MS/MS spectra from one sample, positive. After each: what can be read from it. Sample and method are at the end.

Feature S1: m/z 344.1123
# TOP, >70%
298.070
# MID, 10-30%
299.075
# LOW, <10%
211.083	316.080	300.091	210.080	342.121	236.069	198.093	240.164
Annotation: Likely metal adduct ion. RT = 229 s

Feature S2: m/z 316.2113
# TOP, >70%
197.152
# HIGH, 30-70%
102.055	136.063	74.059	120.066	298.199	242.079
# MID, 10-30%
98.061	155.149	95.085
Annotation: Likely 4-hydroxy-2-(3-oxododecanoylamino)butanoic acid, CCCCCCCCCC(=O)CC(=O)NC(CCO)C(=O)O or a close isomer (C16H29NO5, [M+H]+). Likely class: Carboxylic acids and derivatives. RT = 311 s.
Peaks:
74.059 C3H8NO+
95.085 C7H11+
98.061 C5H8NO+
102.055 C4H8NO2+
120.066 C4H10NO3+
197.152 C12H21O2+
298.199 C16H28NO4+
Possible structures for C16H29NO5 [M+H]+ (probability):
4-hydroxy-2-(3-oxododecanoylamino)butanoic acid, CCCCCCCCCC(=O)CC(=O)NC(CCO)C(=O)O 0.44
4-hydroxy-2-(2-oxododecanoylamino)butanoic acid, CCCCCCCCCCC(=O)C(=O)NC(CCO)C(=O)O 0.03
something else 0.53

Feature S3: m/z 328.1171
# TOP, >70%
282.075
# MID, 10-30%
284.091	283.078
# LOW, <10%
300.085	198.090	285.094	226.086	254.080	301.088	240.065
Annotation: Ion C18H18NO5+, likely [M+H]+ of C18H17NO5; structure open. RT = 266 s.
Peaks:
198.090 C13H12NO+
282.075 C16H12NO4+
284.091 C16H14NO4+
300.085 C16H14NO5+

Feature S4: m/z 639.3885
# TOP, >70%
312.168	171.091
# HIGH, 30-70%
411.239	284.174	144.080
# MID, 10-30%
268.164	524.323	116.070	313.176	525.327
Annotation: By mass alone: 116.070 C5H10NO2+. RT = 241 s

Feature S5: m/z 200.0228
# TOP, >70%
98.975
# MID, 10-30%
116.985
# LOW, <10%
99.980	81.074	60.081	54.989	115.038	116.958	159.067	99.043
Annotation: Likely inorganic or metal-containing ion. RT = 272 s

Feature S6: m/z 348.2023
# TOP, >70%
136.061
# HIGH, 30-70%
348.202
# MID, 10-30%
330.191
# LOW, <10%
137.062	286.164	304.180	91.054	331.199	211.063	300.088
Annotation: Ion C17H26N5O3+, likely [M+H]+ of C17H25N5O3; structure open. RT = 208 s.
Peaks:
136.061 C5H6N5+
330.191 C17H24N5O2+
348.202 C17H26N5O3+ precursor
Possible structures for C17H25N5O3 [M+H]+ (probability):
O=C(O)CCCCCCCCCCC(=O)Nc1ncnc2nc[nH]c12 (in silico) 0.16
something else 0.84

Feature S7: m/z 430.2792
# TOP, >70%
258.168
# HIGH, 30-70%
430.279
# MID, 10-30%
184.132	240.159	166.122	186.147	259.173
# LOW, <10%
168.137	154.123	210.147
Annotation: Tentative formulas, best first: C22H40NO7+ 0.56. Under C22H40NO7+: fragments: 258.168 C13H24NO4+, 240.159 C13H22NO3+, 210.147 C12H20NO2+, 186.147 C10H20NO2+, 184.132 C10H18NO2+, 168.137 C10H18NO+, 166.122 C10H16NO+, 154.123 C9H16NO+. RT = 261 s

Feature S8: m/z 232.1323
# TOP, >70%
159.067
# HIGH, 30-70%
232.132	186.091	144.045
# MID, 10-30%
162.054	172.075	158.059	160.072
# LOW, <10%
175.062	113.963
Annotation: [M+H]+ of C14H17NO2; best candidate, uncertain: 1-hydroxy-2-pentylquinolin-4-one, CCCCCc1cc(=O)c2ccccc2n1O. Likely class: Quinolines and derivatives. RT = 262 s.
Peaks:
144.045 C9H6NO+
158.059 C10H8NO+
162.054 C9H8NO2+
172.075 C11H10NO+
186.091 C12H12NO+
232.132 C14H18NO2+ precursor
Possible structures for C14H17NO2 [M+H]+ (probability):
1-hydroxy-2-pentylquinolin-4-one, CCCCCc1cc(=O)c2ccccc2n1O 0.56
something else 0.44

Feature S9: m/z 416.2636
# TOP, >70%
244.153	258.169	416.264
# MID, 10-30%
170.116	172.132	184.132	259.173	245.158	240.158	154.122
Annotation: Tentative formulas, best first: C21H38NO7+ 0.50. RT = 268 s

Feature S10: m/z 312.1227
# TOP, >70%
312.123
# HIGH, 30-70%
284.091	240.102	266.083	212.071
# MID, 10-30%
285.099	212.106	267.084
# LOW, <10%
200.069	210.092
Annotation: Ion C18H18NO4+, likely [M+H]+ of C18H17NO4; structure open. RT = 268 s.
Peaks:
200.069 C12H10NO2+
210.092 C14H12NO+
212.071 C13H10NO2+
212.106 C14H14NO+
240.102 C15H14NO2+
284.091 C16H14NO4+
312.123 C18H18NO4+ precursor
Possible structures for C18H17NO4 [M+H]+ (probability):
CCOC(=O)c1oc2c(c1C)c(=O)n1c3c(cccc23)CCC1 (in silico) 0.10
something else 0.90

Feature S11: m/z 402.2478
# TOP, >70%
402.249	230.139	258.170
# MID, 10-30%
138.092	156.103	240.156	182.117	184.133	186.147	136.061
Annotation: By mass alone: 138.092 C8H12NO+. RT = 251 s

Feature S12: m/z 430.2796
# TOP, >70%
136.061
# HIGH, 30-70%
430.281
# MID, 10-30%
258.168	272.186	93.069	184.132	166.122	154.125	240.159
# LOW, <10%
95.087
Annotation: Ion formula probably C23H36N5O3+. A better scan would help confirm this. RT = 314 s.
Peaks:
93.069 C7H9+
136.061 C5H6N5+
166.122 C10H16NO+
184.132 C10H18NO2+
240.159 C13H22NO3+
258.168 C14H20N5+
272.186 C15H22N5+
430.281 C23H36N5O3+ precursor

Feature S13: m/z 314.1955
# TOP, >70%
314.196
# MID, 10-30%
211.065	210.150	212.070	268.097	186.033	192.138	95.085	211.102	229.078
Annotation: Unknown. RT = 216 s

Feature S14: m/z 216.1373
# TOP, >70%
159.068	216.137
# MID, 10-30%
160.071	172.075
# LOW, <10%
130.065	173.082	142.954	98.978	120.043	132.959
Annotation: [M+H]+ of C14H17NO; best candidate, uncertain: Pseudane V, CCCCCc1cc(=O)c2ccccc2[nH]1. Likely class: Quinolines and derivatives. RT = 253 s.
Peaks:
130.065 C9H8N+
172.075 C11H10NO+
216.137 C14H18NO+ precursor
Possible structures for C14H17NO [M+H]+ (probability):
Pseudane V, CCCCCc1cc(=O)c2ccccc2[nH]1 0.54
2-isopentylquinoline-4-one, CC(C)CCc1cc(=O)c2ccccc2[nH]1 0.10
something else 0.36

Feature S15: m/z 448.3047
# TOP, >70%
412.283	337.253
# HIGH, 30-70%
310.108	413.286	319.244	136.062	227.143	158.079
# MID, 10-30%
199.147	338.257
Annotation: [M+H-H2O]+ of C26H43NO6; best candidate, uncertain: glycocholic acid, CC(CCC(=O)NCC(=O)O)C1CCC2C3C(O)CC4CC(O)CCC4(C)C3CC(O)C12C. Likely class: Steroids and steroid derivatives. RT = 276 s.
Peaks:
158.079 C7H12NO3+
199.147 C15H19+
227.143 C16H19O+
337.253 C24H33O+
412.283 C26H38NO3+
Possible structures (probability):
glycocholic acid, CC(CCC(=O)NCC(=O)O)C1CCC2C3C(O)CC4CC(O)CCC4(C)C3CC(O)C12C as [M+H-H2O]+ 0.59
7-oxo-glycolithocholate, CC(CCC(=O)NCC(=O)O)C1CCC2C3C(=O)CC4CC(O)CCC4(C)C3CCC12C as [M+H]+ 0.07
something else 0.34

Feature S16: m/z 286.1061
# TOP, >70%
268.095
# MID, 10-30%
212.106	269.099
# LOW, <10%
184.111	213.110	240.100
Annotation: Likely Coumarin 343, O=C(O)c1cc2cc3c4c(c2oc1=O)CCCN4CCC3 (C16H15NO4, [M+H]+). Likely class: Coumarins and derivatives. RT = 302 s.
Peaks:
184.111 C13H14N+
212.106 C14H14NO+
268.095 C16H14NO3+
Possible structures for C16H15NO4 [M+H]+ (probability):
Coumarin 343, O=C(O)c1cc2cc3c4c(c2oc1=O)CCCN4CCC3 0.82
something else 0.18

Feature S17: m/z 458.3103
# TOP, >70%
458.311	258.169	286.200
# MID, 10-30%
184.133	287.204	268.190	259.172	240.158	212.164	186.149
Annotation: Tentative formulas, best first: C24H44NO7+ 0.46. RT = 324 s

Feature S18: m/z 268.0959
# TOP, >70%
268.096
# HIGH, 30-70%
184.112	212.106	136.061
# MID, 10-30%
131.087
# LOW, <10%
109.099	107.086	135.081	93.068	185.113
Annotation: Ion formula probably C16H14NO3+. RT = 299 s.
Peaks:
93.068 C7H9+
184.112 C13H14N+
212.106 C14H14NO+
268.096 C16H14NO3+ precursor
Possible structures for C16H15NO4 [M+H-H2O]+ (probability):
Coumarin 343, O=C(O)c1cc2cc3c4c(c2oc1=O)CCCN4CCC3 0.46
something else 0.54

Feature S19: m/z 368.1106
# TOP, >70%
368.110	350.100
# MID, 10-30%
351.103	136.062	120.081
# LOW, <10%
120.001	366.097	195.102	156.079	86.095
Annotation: Ion formula probably C20H18NO6+. A better scan would help confirm this. RT = 224 s.
Peaks:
120.081 C8H10N+
156.079 C11H10N+
350.100 C20H16NO5+
368.110 C20H18NO6+ precursor

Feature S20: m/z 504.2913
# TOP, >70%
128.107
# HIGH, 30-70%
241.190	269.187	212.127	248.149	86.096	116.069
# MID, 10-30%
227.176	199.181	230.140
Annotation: Ion C23H42N3O9+, likely [M+H]+ of C23H41N3O9; structure open. A better scan would help confirm this. RT = 209 s.
Peaks:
86.096 C5H12N+
116.069 C5H10NO2+
128.107 C7H14NO+
199.181 C11H23N2O+
212.127 C11H18NO3+
227.176 C12H23N2O2+
241.190 C13H25N2O2+
248.149 C11H22NO5+

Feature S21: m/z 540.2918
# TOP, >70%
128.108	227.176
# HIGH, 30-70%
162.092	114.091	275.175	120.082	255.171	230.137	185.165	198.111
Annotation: By mass alone: 128.108 C7H14NO+. RT = 217 s

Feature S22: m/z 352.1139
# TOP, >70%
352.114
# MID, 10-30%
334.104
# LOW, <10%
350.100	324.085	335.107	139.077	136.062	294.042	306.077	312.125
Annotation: Ion formula probably C20H18NO5+. A better scan would help confirm this. RT = 265 s.
Peaks:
306.077 C18H12NO4+
324.085 C18H14NO5+
334.104 C20H16NO4+
352.114 C20H18NO5+ precursor

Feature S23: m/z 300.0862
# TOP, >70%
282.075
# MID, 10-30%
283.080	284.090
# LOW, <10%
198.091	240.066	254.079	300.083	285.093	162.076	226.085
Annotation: Ion C16H14NO5+, likely [M+H]+ of C16H13NO5; structure open. RT = 219 s.
Peaks:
198.091 C13H12NO+
240.066 C14H10NO3+
254.079 C15H12NO3+
282.075 C16H12NO4+
300.083 C16H14NO5+ precursor

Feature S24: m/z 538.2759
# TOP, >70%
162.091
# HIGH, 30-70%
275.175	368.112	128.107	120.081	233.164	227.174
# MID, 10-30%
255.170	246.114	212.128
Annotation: Ion formula probably C26H40N3O9+. RT = 224 s.
Peaks:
120.081 C8H10N+
128.107 C7H14NO+
162.091 C10H12NO+
212.128 C11H18NO3+
227.174 C12H23N2O2+
233.164 C14H21N2O+
255.170 C13H23N2O3+
275.175 C16H23N2O2+
Possible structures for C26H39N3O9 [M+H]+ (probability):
CC(C)CC(NC(=O)C(Cc1ccccc1)NCC(=O)C(O)C(O)C(O)CO)C(=O)N1CCCC1C(=O)O (in silico) 0.12
something else 0.88

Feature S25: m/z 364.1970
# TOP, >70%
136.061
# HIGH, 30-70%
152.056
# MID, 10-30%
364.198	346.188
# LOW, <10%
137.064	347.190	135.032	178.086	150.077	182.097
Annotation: Ion C17H26N5O4+, likely [M+H]+ of C17H25N5O4; structure open. RT = 212 s.
Peaks:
152.056 C5H6N5O+
346.188 C17H24N5O3+
364.198 C17H26N5O4+ precursor

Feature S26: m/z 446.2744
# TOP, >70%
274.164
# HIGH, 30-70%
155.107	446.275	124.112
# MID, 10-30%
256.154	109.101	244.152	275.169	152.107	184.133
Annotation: Tentative formulas, best first: C22H40NO8+ 0.82. Under C22H40NO8+: peaks explained: 274.164 C13H24NO5+, 256.154 C13H22NO4+, 244.152 C12H22NO4+, 184.133 C10H18NO2+, 155.107 C9H15O2+, 152.107 C9H14NO+, 124.112 C8H14N+, 109.101 C8H13+. RT = 243 s

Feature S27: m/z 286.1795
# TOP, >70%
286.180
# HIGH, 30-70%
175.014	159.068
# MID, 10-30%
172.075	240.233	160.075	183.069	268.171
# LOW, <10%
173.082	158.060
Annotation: Ion formula probably C18H24NO2+. RT = 293 s

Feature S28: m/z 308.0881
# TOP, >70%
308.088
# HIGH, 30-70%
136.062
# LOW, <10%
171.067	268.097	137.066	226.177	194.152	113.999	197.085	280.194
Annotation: Ion formula probably C16H15NNaO4+. A better scan would help confirm this. RT = 301 s

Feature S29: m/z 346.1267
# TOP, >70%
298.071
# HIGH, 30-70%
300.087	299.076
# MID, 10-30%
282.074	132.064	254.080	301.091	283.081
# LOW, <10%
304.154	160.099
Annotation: Ion formula probably C18H20NO6+. RT = 228 s.
Peaks:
132.064 C5H10NO3+
254.080 C15H12NO3+
282.074 C16H12NO4+
298.071 C16H12NO5+
300.087 C16H14NO5+

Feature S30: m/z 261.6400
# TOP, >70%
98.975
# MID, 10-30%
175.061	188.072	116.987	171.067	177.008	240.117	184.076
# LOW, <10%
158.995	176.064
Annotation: Likely inorganic or metal-containing ion. A better scan would help confirm this. RT = 281 s

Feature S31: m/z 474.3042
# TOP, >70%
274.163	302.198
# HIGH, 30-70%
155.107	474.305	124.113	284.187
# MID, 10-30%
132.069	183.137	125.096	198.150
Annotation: By mass alone: 124.113 C8H14N+. RT = 275 s

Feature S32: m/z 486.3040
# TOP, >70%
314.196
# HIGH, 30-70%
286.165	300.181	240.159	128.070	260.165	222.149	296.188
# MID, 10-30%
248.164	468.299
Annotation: Unassigned. RT = 309 s

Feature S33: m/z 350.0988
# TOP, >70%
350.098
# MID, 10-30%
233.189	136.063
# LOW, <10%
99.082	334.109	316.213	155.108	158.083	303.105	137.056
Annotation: Ion formula probably C18H17NNaO5+. A better scan would help confirm this. RT = 274 s

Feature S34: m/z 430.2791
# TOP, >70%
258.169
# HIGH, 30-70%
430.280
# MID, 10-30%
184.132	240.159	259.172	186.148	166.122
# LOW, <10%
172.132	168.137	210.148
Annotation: Ion formula probably C23H36N5O3+. A better scan would help confirm this. RT = 284 s.
Peaks:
166.122 C10H16NO+
168.137 C10H18NO+
172.132 C9H18NO2+
184.132 C10H18NO2+
186.148 C10H20NO2+
210.148 C12H20NO2+
240.159 C13H22NO3+
258.169 C14H20N5+
430.280 C23H36N5O3+ precursor

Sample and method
Organism or sample type: Pseudomonas aeruginosa
Mass spectrometer: impact
Preparation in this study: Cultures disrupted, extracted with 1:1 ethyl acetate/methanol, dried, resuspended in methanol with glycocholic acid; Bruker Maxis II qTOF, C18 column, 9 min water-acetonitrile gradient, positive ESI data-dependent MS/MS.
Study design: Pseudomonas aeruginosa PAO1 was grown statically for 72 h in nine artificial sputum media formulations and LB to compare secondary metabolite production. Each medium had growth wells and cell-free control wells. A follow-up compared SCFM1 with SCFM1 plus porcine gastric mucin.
Setting: static 24-well plate, 37 C
Time: 72 h
Porcine gastric mucin % w/v: 0.5
Medium: Soothill artificial sputum medium
Strain: PAO1
Data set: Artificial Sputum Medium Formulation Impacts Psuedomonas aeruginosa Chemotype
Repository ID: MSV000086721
